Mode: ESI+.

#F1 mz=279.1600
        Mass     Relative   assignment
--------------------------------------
    279.1573          999 C16H23O4+ (precursor)
    261.2216          133
    261.1846           96
    261.1482           91 C16H21O3+ (H2O lost)
    261.1111           46
    243.2109           56
    243.1384           52 C16H19O2+ (2 H2O lost)
    233.1544           44 C15H21O2+ (CH2O2 lost)
    233.1169           40 C14H17O3+ (C2H6O lost)
    221.1166           49 C13H17O3+ (C3H6O lost)
    219.1007           42 C13H15O3+ (C3H8O lost)
    191.1425           44 C13H19O+ (C3H4O3 lost)
    191.1047           87
    177.1273           41   C12H17O+
    173.1325           39    C13H17+
    163.1120           36   C11H15O+
    151.1485           41    C11H19+
    151.1121           40   C10H15O+
    149.1326           39    C11H17+
    149.0236           53    C8H5O3+
    137.1329           36    C10H17+
    137.0964           75    C9H13O+
    135.1171           42    C10H15+
    123.1169           55     C9H15+
    123.0805           46    C8H11O+
    121.1012           65     C9H13+
    109.1011           88     C8H13+
     95.0854           76     C7H11+
Which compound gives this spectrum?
C16H23O4+; most likely C16H22O4 as [M+H]+. No structure assigned. A better scan would help confirm this. Confidence 0.71. Eluted at 12.2 min.

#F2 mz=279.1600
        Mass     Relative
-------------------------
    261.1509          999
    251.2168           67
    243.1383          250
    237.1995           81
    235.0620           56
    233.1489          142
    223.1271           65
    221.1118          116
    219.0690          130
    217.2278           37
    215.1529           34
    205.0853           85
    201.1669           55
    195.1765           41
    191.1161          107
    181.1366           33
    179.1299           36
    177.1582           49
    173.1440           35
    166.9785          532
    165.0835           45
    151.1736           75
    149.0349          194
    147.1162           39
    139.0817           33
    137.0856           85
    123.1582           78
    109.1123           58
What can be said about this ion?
Best ion formula, uncertain: C16H23O4+. A better scan would help confirm this. Eluted at 12.2 min.

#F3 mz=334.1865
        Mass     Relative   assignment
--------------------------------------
    291.1053          198
    283.6995          209
    252.7321          200
    241.2714          213
    215.1281          999  C11H19O4+
    169.0866          551   C9H13O3+
    144.0414          190
    131.0707          272   C6H11O3+
    123.0809          336    C8H11O+
    115.0751          647   C6H11O2+
    113.0594          436    C6H9O2+
    111.0805          304    C7H11O+
    109.0651          277     C7H9O+
    101.0595          708    C5H9O2+
     99.0439          797    C5H7O2+
     97.0647          880     C6H9O+
What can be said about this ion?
Best ion formula, uncertain: C15H28NO7+. This spectrum alone may not be enough to confirm it. Confidence 0.81. Eluted at 12.2 min.

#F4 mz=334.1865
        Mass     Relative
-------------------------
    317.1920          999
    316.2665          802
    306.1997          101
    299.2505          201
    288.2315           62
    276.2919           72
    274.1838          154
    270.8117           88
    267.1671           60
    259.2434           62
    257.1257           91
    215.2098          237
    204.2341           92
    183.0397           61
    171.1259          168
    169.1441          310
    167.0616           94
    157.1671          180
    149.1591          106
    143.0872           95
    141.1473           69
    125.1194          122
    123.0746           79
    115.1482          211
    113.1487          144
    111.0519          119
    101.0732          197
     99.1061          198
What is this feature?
By mass alone: 169.1441 C8H17N4+, 115.1482 C8H19+. No formula scored well. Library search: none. Eluted at 12.2 min.

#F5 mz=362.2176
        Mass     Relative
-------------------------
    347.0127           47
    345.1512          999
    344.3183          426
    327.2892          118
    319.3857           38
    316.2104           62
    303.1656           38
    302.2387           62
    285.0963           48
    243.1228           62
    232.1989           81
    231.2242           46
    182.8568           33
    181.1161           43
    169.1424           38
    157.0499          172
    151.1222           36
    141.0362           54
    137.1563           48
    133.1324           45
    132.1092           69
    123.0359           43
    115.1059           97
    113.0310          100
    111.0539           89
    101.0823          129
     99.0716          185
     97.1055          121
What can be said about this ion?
The ion is C17H32NO7+. A better scan would help confirm this. Eluted at 12.3 min.

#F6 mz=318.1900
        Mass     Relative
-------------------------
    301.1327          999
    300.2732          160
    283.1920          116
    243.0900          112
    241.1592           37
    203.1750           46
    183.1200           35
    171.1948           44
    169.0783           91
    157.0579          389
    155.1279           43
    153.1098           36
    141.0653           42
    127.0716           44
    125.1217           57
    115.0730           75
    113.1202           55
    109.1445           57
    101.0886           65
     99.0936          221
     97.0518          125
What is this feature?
The ion is C15H28NO6+. A better scan would help confirm this. Much of the strong signal is not assigned to this ion. Eluted at 12.3 min.

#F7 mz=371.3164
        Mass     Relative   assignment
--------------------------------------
    325.3316           46
    312.2982           35
    311.2909           56
    310.3102           40
    297.1308           36
    283.1149          107
    282.2818           42
    268.2639          187
    255.1208           86
    239.0888           43
    209.0795           71
    195.0997           33
    190.0130           33
    183.0635          105
    181.0840           66
    179.1057           40
    147.1171           52    C11H15+
    147.0655          130   C6H11O4+
    135.1178           36
    133.0860          227
    129.0548          999    C6H9O3+
    123.0419          114
    121.1018           36
    111.0440          909    C6H7O2+
    109.1017           43     C8H13+
    106.0867           56
    101.0597          421    C5H9O2+
     95.0854           59     C7H11+
Best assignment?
Tentatively Di(2-ethylhexyl) adipate, CCCCC(CC)COC(=O)CCCCC(=O)OCC(CC)CCCC (C22H42O4, [M+H]+). Class: Fatty Acyls. Confidence 0.67. Eluted at 12.3 min.
Chance of each structure for C22H42O4 [M+H]+: Di(2-ethylhexyl) adipate, CCCCC(CC)COC(=O)CCCCC(=O)OCC(CC)CCCC: 67%; Dioctyl adipate, CCCCCCCCOC(=O)CCCCC(=O)OCCCCCCCC: 11%; other: 22%

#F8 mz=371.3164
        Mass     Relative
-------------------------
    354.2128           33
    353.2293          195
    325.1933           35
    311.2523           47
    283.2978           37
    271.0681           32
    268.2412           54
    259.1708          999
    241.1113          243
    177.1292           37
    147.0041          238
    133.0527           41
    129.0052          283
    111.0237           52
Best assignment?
The ion is C22H43O4+. A better scan would help confirm this. Much of the strong signal is not assigned to this ion. Eluted at 12.3 min.

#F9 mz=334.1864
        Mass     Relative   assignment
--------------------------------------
    316.1956          294
    283.8707          145
    241.2715          201
    215.1276          999  C11H19O4+
    207.1239          176   C9H19O5+
    169.0858          399   C9H13O3+
    157.0869          269   C8H13O3+
    131.0703          359   C6H11O3+
    123.0810          258    C8H11O+
    119.9145          176
    115.0752          624   C6H11O2+
    113.0595          438    C6H9O2+
    109.0639          203     C7H9O+
    101.0598          316    C5H9O2+
     99.0439          792    C5H7O2+
     97.0645          962     C6H9O+
     94.0170          174
Identity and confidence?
Best ion formula, uncertain: C15H28NO7+. This spectrum alone may not be enough to confirm it. Confidence 0.81. Eluted at 12.4 min.

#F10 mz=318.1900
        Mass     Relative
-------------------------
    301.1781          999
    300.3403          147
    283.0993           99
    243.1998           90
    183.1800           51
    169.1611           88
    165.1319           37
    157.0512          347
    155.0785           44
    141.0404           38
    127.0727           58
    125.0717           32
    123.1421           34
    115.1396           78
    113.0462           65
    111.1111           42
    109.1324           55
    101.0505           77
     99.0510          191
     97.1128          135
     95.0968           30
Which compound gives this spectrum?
The ion is C15H28NO6+. A better scan would help confirm this. Much of the strong signal is not assigned to this ion. Eluted at 12.5 min.

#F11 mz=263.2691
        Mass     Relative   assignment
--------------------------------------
    245.2266           41
    245.1537           61
    245.1178           31
    217.1593           35
    137.0965           31
    132.1385          999   C7H18NO+
    123.0806           36
    104.9923          131
Identity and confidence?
Best ion formula, uncertain: C14H35N2O2+. Confidence 0.74. Eluted at 12.5 min.

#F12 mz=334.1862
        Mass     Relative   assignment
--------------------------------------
    316.1855          301
    312.3200          213
    299.0903          230
    253.3031          165
    215.1281          999  C11H19O4+
    169.0864          402   C9H13O3+
    157.0898          200
    149.0599          220    C9H9O2+
    137.0966          286    C9H13O+
    131.0706          316   C6H11O3+
    123.0807          225    C8H11O+
    115.0752          576   C6H11O2+
    113.0597          327    C6H9O2+
    109.0653          205     C7H9O+
    108.0320          147
    104.9371          157
    101.0597          640    C5H9O2+
     99.0439          408    C5H7O2+
     97.0648          826     C6H9O+
     95.0850          259     C7H11+
Which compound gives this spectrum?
Best ion formula, uncertain: C15H28NO7+. This spectrum alone may not be enough to confirm it. Confidence 0.82. Eluted at 12.5 min.

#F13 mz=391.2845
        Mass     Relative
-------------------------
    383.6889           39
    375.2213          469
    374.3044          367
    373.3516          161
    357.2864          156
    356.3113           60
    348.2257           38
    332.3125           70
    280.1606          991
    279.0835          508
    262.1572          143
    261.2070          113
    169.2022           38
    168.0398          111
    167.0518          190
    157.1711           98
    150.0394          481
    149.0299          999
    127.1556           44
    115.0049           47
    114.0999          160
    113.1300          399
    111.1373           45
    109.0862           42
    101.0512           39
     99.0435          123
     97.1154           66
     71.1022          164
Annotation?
Best ion formula, uncertain: C24H39O4+. A better scan would help confirm this. Much of the strong signal is not assigned to this ion. Eluted at 12.5 min.

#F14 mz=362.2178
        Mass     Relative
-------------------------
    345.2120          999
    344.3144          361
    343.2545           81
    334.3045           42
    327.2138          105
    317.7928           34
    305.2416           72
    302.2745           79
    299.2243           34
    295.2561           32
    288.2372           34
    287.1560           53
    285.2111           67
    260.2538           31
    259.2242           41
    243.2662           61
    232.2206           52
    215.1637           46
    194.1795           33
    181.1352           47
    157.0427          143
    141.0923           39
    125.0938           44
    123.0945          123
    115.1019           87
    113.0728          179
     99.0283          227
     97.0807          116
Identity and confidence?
The ion is C17H32NO7+. A better scan would help confirm this. Eluted at 12.6 min.

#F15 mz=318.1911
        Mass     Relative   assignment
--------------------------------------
    318.1889           61 C15H28NO6+ (precursor)
    257.9958           32
    229.1420           31
    203.0915           44   C9H15O5+
    169.0864           60   C9H13O3+
    165.0906           45  C10H13O2+
    157.0861          354   C8H13O3+
    145.0496           47    C6H9O4+
    143.0695           35
    141.0914           92   C8H13O2+
    137.0961           47    C9H13O+
    127.0759           38
    125.0599           49    C7H9O2+
    123.0804           73    C8H11O+
    115.0755          333   C6H11O2+
    113.0599           97    C6H9O2+
    111.0802           45    C7H11O+
    111.0444           61    C6H7O2+
    109.1012           39
    109.0652           45     C7H9O+
    101.0598          146    C5H9O2+
     99.0440          999    C5H7O2+
     97.0647          435     C6H9O+
     95.0854           63     C7H11+
What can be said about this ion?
C15H28NO6+; most likely C15H24O6 as [M+NH4]+. No structure assigned. Confidence 0.88. Eluted at 12.6 min.
Chance of each structure for C15H24O6 [M+NH4]+: CC=COC1C(C2COC(C)(C)O2)OC2OC(C)(C)OC21: 11%; other: 89%

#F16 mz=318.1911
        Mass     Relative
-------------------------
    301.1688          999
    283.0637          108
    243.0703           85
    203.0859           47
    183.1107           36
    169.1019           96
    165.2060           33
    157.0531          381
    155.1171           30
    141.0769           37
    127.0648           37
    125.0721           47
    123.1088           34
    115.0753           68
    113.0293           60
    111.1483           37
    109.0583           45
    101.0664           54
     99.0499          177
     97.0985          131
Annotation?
The ion is C15H28NO6+. A better scan would help confirm this. Eluted at 12.6 min.

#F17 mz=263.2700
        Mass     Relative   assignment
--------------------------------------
    245.2265           53
    245.1535           68
    245.1171           33
    217.1597           30
    132.1385          999   C7H18NO+
    104.9923          139
What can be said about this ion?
Best ion formula, uncertain: C14H35N2O2+. Confidence 0.74. Eluted at 12.6 min.

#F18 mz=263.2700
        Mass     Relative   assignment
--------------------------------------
    245.1534          209
    217.1427           34
    132.1024          999  C6H14NO2+
Annotation?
Best ion formula, uncertain: C14H35N2O2+. A better scan would help confirm this. Confidence 0.73. Eluted at 12.6 min.

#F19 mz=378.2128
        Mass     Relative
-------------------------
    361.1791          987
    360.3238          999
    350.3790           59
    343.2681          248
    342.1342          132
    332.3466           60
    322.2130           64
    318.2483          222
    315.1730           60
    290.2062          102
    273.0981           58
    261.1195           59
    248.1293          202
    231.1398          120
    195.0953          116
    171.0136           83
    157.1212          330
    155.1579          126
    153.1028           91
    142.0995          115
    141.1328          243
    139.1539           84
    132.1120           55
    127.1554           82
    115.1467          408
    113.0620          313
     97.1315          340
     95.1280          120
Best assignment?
Best ion formula, uncertain: C17H32NO8+. A better scan would help confirm this. Eluted at 12.6 min.

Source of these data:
Species: Homo sapiens
Acquired on: LTQ Velos ETD
Study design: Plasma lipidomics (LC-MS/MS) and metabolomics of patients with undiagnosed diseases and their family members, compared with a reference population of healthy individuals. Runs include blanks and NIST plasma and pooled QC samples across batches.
Method: LC-MS/MS lipidomics, positive mode
Material: blood plasma
Project: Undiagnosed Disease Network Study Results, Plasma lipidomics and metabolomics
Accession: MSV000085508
